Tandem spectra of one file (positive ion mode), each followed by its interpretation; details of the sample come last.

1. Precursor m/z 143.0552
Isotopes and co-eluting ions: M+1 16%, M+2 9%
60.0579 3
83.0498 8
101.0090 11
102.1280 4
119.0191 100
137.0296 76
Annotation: Reads as magnesium adduct ion (MgC5H11O3+). Confidence 0.75. Observed at 193 s.

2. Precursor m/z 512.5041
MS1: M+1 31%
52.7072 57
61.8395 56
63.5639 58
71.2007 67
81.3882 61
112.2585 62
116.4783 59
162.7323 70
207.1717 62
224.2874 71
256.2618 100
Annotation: Ion formula probably C32H66NO3+. This scan alone may not settle the call. Much of the strong signal is not assigned to this ion. Observed at 193 s.

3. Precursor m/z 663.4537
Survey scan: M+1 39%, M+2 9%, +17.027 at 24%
125.0704 25
233.0992 32
253.0981 26 C13H18O3P+
341.9432 28
439.2003 39
495.2654 100 C30H40O4P+
548.9965 31
551.3282 47 C34H48O4P+
607.3956 41 C38H56O4P+ (loss of C4H8)
Annotation: [M+H]+ of C42H63O4P, probably Tris(2,4-di-tert-butylphenyl)phosphate, CC(C)(C)c1ccc(OP(=O)(Oc2ccc(C(C)(C)C)cc2C(C)(C)C)Oc2ccc(C(C)(C)C)cc2C(C)(C)C)c(C(C)(C)C)c1. Confidence 0.75. Observed at 194 s.
Possible structures for C42H63O4P [M+H]+ (probability): Tris(2,4-di-tert-butylphenyl)phosphate, CC(C)(C)c1ccc(OP(=O)(Oc2ccc(C(C)(C)C)cc2C(C)(C)C)Oc2ccc(C(C)(C)C)cc2C(C)(C)C)c(C(C)(C)C)c1, p=0.75 | tris(3,5-ditert-butylphenyl) phosphate, CC(C)(C)c1cc(OP(=O)(Oc2cc(C(C)(C)C)cc(C(C)(C)C)c2)Oc2cc(C(C)(C)C)cc(C(C)(C)C)c2)cc(C(C)(C)C)c1, p=0.04 | none of these, p=0.21

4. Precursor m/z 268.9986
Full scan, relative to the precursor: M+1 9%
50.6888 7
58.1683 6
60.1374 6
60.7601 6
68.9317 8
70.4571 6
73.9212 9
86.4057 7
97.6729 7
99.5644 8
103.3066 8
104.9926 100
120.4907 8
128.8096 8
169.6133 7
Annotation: Reads as salt cluster ion (C6H9O6Na4+). This scan alone may not settle the call. Confidence 0.95. Observed at 195 s.

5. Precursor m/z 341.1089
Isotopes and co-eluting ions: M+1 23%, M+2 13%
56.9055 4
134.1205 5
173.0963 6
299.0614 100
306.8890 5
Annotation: Reads as siloxane background ion. This scan alone may not settle the call. Confidence 0.93. Observed at 196 s.

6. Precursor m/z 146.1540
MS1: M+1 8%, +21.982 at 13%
58.0660 20 C3H8N+ (loss of C5H12O)
61.9414 6
68.9747 6
70.0657 6 C4H8N+ (loss of C4H12O)
75.0580 8
86.0972 36 C5H12N+ (loss of C3H8O)
100.1127 20 C6H14N+ (loss of C2H6O)
104.1075 39 C5H14NO+ (loss of C3H6)
107.0063 6
128.1068 34
146.1539 100 precursor
Annotation: Ion C8H20NO+, likely [M+H]+ of C8H19NO; structure open. Confidence 0.88. Observed at 197 s.

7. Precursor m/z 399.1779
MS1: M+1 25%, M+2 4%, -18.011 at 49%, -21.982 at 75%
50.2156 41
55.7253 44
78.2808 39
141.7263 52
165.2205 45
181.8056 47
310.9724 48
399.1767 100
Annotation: Composition C21H28NaO6+; not identified further. This ion alone may not settle the call. Much of the strong signal is not assigned to this ion. Observed at 199 s.

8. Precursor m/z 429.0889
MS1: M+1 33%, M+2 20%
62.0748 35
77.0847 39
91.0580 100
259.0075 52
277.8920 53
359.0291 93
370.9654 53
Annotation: Reads as siloxane background ion. This scan alone may not settle the call. Confidence 0.93. Observed at 201 s.

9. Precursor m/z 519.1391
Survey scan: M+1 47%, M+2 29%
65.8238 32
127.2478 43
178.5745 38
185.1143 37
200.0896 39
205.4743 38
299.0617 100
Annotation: Reads as siloxane background ion. This scan alone may not settle the call. Confidence 0.93. Observed at 202 s.

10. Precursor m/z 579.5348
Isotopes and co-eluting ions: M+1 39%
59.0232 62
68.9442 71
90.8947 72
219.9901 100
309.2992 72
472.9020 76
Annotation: Ion formula probably C37H71O4+. This scan alone may not settle the call. Much of the strong signal is not assigned to this ion. Observed at 202 s.

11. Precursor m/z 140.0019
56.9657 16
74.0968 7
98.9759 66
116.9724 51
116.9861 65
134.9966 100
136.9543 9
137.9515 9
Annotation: Reads as inorganic or metal-containing ion. Confidence 0.80. The spectrum may be mixed. Observed at 203 s.

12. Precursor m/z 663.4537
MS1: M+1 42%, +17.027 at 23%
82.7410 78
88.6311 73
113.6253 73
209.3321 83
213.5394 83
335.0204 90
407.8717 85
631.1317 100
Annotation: Ion formula probably C42H64O4P+. This scan alone may not settle the call. Much of the strong signal is not assigned to this ion. Observed at 203 s.

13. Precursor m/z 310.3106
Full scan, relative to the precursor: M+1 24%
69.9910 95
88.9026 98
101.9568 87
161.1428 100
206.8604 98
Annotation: Ion formula probably C20H40NO+. Much of the strong signal is not assigned to this ion. Observed at 203 s.

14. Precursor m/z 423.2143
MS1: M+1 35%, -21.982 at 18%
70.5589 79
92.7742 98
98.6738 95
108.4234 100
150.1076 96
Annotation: Composition C24H32NaO5+; not identified further. This ion alone may not settle the call. Much of the strong signal is not assigned to this ion. Observed at 206 s.

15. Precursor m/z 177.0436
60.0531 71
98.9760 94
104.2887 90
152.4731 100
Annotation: Reads as calcium adduct ion (CaC5H13O4+). This scan alone may not settle the call. Confidence 0.94. The spectrum may be mixed. Observed at 210 s.

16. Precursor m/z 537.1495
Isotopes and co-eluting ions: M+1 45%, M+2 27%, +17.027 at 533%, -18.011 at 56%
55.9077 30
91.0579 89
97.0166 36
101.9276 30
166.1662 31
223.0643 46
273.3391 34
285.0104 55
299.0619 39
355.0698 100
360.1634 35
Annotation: Reads as siloxane background ion. Confidence 0.95. Observed at 211 s.

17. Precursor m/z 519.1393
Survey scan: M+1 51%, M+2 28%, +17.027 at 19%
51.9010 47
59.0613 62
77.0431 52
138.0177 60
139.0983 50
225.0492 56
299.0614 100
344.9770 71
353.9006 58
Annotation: Reads as siloxane background ion. This scan alone may not settle the call. Confidence 0.93. Observed at 211 s.

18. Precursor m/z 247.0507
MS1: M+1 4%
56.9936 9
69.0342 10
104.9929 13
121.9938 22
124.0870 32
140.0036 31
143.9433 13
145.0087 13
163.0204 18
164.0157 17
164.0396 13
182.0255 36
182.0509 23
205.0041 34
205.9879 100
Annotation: Reads as inorganic or metal-containing ion. This scan alone may not settle the call. Confidence 0.77. Observed at 212 s.

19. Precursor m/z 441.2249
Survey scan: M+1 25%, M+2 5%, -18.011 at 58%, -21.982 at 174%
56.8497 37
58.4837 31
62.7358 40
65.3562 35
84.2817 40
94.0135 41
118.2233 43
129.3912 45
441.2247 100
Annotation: Composition C24H34NaO6+; not identified further. This ion alone may not settle the call. Much of the strong signal is not assigned to this ion. Observed at 213 s.

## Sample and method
Source: Homo sapiens
Acquired on: Thermo Scientific Q Exactive Orbitrap
Time: 12 months after transplantation
Material: cerebrospinal fluid
Method: lipidomics positive mode
Clinical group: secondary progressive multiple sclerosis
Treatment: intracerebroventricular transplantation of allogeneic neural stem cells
This injection: time group: FU12
Data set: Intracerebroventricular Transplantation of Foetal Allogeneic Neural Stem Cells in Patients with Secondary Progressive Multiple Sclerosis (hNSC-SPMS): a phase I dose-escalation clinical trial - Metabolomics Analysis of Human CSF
